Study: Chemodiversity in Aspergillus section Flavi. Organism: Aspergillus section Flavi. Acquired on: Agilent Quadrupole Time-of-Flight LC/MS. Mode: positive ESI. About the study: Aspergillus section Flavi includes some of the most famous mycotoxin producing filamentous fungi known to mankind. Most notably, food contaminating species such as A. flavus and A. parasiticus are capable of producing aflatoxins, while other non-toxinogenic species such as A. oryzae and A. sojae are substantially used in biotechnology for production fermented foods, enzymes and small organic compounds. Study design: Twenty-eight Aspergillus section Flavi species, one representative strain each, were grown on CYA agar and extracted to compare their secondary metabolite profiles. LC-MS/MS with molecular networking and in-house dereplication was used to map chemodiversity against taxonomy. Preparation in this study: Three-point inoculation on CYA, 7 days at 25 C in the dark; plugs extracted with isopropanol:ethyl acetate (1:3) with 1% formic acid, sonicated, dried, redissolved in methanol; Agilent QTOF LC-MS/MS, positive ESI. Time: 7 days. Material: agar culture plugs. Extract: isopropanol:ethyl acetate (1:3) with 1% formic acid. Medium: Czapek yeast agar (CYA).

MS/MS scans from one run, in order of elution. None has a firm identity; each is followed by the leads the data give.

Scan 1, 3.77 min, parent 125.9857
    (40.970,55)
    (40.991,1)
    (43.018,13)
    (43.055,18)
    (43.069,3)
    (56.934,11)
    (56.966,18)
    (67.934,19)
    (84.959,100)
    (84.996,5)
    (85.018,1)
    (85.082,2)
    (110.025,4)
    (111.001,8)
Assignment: Likely inorganic or metal-containing ion. Confidence 0.80.

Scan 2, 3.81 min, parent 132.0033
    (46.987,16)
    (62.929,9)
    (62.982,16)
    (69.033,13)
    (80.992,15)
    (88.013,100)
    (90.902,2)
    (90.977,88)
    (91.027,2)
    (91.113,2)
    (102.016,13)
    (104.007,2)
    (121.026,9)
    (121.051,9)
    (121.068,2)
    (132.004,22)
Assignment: Likely inorganic or metal-containing ion. A better scan would help confirm this. Confidence 0.78.

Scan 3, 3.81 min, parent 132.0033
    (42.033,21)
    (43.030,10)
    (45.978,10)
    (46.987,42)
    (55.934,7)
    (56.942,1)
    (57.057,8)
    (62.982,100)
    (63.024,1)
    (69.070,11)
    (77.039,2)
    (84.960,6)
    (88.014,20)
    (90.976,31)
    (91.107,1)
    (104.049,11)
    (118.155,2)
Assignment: Likely inorganic or metal-containing ion. Confidence 0.80.

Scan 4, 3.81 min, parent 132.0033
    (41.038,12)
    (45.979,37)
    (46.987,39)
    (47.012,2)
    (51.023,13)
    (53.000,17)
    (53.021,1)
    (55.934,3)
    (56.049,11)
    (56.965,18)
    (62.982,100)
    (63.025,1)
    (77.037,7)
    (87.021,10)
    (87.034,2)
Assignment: Likely inorganic or metal-containing ion. Confidence 0.80.

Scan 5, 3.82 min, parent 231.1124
    (106.062,1)
    (119.051,1)
    (119.068,1)
    (120.044,1) C7H6NO+
    (146.061,2)
    (147.045,1) C9H7O2+ loss of C4H8N2
    (166.960,1)
    (173.019,1)
    (173.173,1)
    (203.112,1)
    (213.038,1)
    (213.103,3)
    (214.089,2)
    (214.110,14) C13H14N2O+•
    (231.112,100) C13H15N2O2+ (precursor)
Assignment: Best ion formula, uncertain: C13H15N2O2+. Confidence 0.89.
Possible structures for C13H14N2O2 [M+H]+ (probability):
COc1ccc2[nH]c3c(c2c1)CCCC3=NO: 0.19
none of these: 0.81

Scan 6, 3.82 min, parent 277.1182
    (41.026,9)
    (55.041,5)
    (55.054,5) C4H7+
    (57.034,5) C3H5O+
    (59.049,21) C3H7O+
    (65.039,4) C5H5+
    (79.054,4)
    (99.093,5)
    (104.047,4)
    (107.048,7)
    (107.058,4)
    (120.045,38) C7H6NO+
    (121.076,5) C7H9N2+
    (122.059,11) C7H8NO+
    (131.060,11) C8H7N2+
    (132.043,6) C8H6NO+
    (132.068,8)
    (133.052,4)
    (134.060,3)
    (135.055,4) C7H7N2O+
    (135.066,4)
    (146.061,16) C9H8NO+
    (155.060,6) C10H7N2+
    (160.063,100) C9H8N2O+•
    (173.070,52) C10H9N2O+
    (177.066,9) C9H9N2O2+
    (215.117,4) C13H15N2O+ loss of CH2O3
    (259.112,5)
Assignment: Best ion formula, uncertain: C14H17N2O4+. Confidence 0.70.

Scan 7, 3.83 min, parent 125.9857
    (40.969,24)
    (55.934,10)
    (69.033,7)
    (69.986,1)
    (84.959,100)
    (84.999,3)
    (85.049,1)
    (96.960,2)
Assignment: Likely inorganic or metal-containing ion. Confidence 0.80.

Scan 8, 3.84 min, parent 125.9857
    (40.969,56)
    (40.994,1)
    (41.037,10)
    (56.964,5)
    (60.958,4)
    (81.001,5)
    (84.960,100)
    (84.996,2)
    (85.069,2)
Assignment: Likely inorganic or metal-containing ion. Confidence 0.80.

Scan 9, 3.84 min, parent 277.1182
    (43.053,9) C3H7+
    (55.054,12) C4H7+
    (56.036,9)
    (59.048,9) C3H7O+
    (70.028,7) C3H4NO+
    (81.056,9)
    (84.959,6)
    (86.954,5)
    (91.028,8) C5H3N2+
    (107.049,13) C7H7O+
    (119.048,9) C8H7O+
    (120.045,26) C7H6NO+
    (120.078,6)
    (126.054,9) C6H8NO2+
    (132.067,5)
    (132.082,8)
    (133.052,37) C8H7NO+•
    (133.062,19)
    (135.043,6) C8H7O2+
    (135.073,6)
    (146.059,25) C9H8NO+
    (148.062,8)
    (160.063,100) C9H8N2O+•
    (162.055,11) C9H8NO2+
    (170.082,6) C8H12NO3+
    (172.061,4) C7H10NO4+
    (173.070,27) C10H9N2O+
    (211.033,6)
Assignment: Likely formula C14H16N2O4 ([M+H]+, ion C14H17N2O4+). Confidence 0.80.

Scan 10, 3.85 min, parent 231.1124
    (89.966,8)
    (95.071,4)
    (97.065,8) C6H9O+
    (107.049,2)
    (122.028,5)
    (132.997,4)
    (146.060,14) C9H8NO+ loss of C4H7NO
    (150.962,2)
    (160.075,3)
    (163.072,1)
    (168.080,5) C12H10N+ loss of CH5NO2
    (171.106,5)
    (173.069,2)
    (175.123,3)
    (182.933,6)
    (183.065,4)
    (186.075,2)
    (188.106,1)
    (193.015,4)
    (213.103,17)
    (214.111,100) C13H14N2O+•
    (214.153,2)
    (215.114,2)
    (231.112,56) C13H15N2O2+ (precursor)
Assignment: Likely formula C13H14N2O2 ([M+H]+, ion C13H15N2O2+). Confidence 0.74.
Possible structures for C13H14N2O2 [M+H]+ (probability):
COc1ccc2[nH]c3c(c2c1)CCCC3=NO: 0.13
O=[n+]1c2c(n([O-])c3ccccc31)CCCCC2: 0.07
8-methyl-10-oxido-1,2,3,4-tetrahydrophenazin-5-ium 5-oxide, Cc1ccc2c(c1)n([O-])c1c([n+]2=O)CCCC1: 0.04
none of these: 0.76

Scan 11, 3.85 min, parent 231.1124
    (40.030,14)
    (55.054,15) C4H7+
    (56.964,28)
    (67.041,30)
    (77.039,55) C6H5+
    (78.044,19)
    (88.964,24)
    (105.033,32) C7H5O+
    (106.065,28) C7H8N+
    (118.041,14) C8H6O+•
    (119.035,15)
    (120.070,12)
    (121.076,29) C7H9N2+
    (133.051,32)
    (134.060,45) C8H8NO+ loss of C5H7NO
    (146.057,12)
    (149.071,38) C8H9N2O+ loss of C5H6O
    (159.068,21) C10H9NO+•
    (168.078,20)
    (170.082,12)
    (173.071,31) C10H9N2O+ loss of C3H6O
    (174.092,22) C11H12NO+ loss of C2H3NO
    (184.076,16) C12H10NO+ loss of CH5NO
    (185.068,16)
    (186.076,12)
    (199.088,15)
    (213.101,100) C13H13N2O+ loss of H2O
    (214.112,65)
Assignment: Likely formula C13H14N2O2 ([M+H]+, ion C13H15N2O2+). Confidence 0.76.

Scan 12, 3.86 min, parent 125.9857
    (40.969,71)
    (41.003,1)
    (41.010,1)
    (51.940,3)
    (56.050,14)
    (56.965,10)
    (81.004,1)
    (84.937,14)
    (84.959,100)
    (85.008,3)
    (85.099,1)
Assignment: Likely inorganic or metal-containing ion. Confidence 0.80.

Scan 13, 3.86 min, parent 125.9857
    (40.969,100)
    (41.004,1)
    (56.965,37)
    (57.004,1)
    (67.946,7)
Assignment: Likely inorganic or metal-containing ion. Confidence 0.80.

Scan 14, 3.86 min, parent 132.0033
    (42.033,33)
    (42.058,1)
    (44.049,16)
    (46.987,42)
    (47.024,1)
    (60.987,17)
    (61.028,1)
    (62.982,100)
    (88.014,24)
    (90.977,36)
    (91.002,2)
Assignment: Likely inorganic or metal-containing ion. Confidence 0.80.

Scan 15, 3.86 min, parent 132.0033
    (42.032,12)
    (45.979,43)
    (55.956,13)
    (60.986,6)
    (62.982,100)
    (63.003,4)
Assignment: Likely inorganic or metal-containing ion. Confidence 0.80.

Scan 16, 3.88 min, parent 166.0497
    (40.970,5)
    (43.053,17)
    (64.030,4)
    (65.039,75) C5H5+
    (65.080,1)
    (67.028,17)
    (67.066,2)
    (68.049,8) C4H6N+ loss of C4H2O3
    (77.038,18) C6H5+ loss of C2H3NO3
    (78.045,8)
    (78.085,4)
    (82.981,6)
    (84.959,69)
    (84.995,2)
    (85.006,1)
    (92.049,5) C6H6N+ loss of C2H2O3
    (93.033,33) C6H5O+ loss of C2H3NO2
    (106.027,13)
    (120.043,7)
    (121.027,100) C7H5O2+ loss of CH3NO
    (121.049,16)
    (148.039,68) C8H6NO2+ loss of H2O
    (148.084,2)
    (148.109,1)
    (153.138,6)
    (153.152,3)
Assignment: Likely formula C8H7NO3 ([M+H]+, ion C8H8NO3+). Confidence 0.81.

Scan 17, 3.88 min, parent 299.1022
    (51.022,2)
    (53.038,94) C4H5+
    (53.067,3)
    (55.934,5)
    (56.964,7)
    (69.070,5) C5H9+
    (78.034,6) C5H4N+
    (81.033,100) C5H5O+
    (81.079,2)
    (82.036,4)
    (94.990,5)
    (95.047,4)
    (97.936,7)
    (105.033,4)
    (109.028,51) C6H5O2+
    (111.045,8)
    (118.064,2)
    (119.050,15) C8H7O+
    (120.043,14)
    (121.051,4)
    (134.058,4)
    (146.063,6)
    (148.061,3)
    (153.056,2)
    (157.988,2)
    (166.066,6)
    (173.068,5)
    (183.069,2)
Assignment: Likely formula C16H14N2O4 ([M+H]+, ion C16H15N2O4+). Confidence 0.77.

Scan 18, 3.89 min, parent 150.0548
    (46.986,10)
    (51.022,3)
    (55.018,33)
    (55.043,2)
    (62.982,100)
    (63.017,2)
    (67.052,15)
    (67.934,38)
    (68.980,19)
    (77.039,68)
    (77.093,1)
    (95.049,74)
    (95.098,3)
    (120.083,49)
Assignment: Best ion formula, uncertain: C8H8NO2+. Some main peaks are unassigned, so the spectrum may be mixed.

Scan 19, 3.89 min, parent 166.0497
    (40.970,3)
    (42.032,6)
    (52.018,13) C3H2N+
    (56.963,3)
    (65.039,100) C5H5+
    (65.069,2)
    (77.038,2)
    (79.017,4)
    (79.054,2)
    (81.961,8)
    (84.960,45)
    (84.996,1)
    (92.049,23) C6H6N+ loss of C2H2O3
    (92.073,3)
    (93.033,7) C6H5O+ loss of C2H3NO2
    (94.993,2)
    (95.024,5)
    (102.034,13) C7H4N+ loss of CH2O2 + H2O
    (106.027,2)
    (107.026,6)
    (120.045,21) C7H6NO+ loss of CH2O2
    (121.028,79) C7H5O2+ loss of CH3NO
    (121.071,2)
    (132.995,11)
    (136.048,5)
    (147.925,2)
    (148.039,29) C8H6NO2+ loss of H2O
    (148.825,2)
Assignment: Likely formula C8H7NO3 ([M+H]+, ion C8H8NO3+). Confidence 0.81.
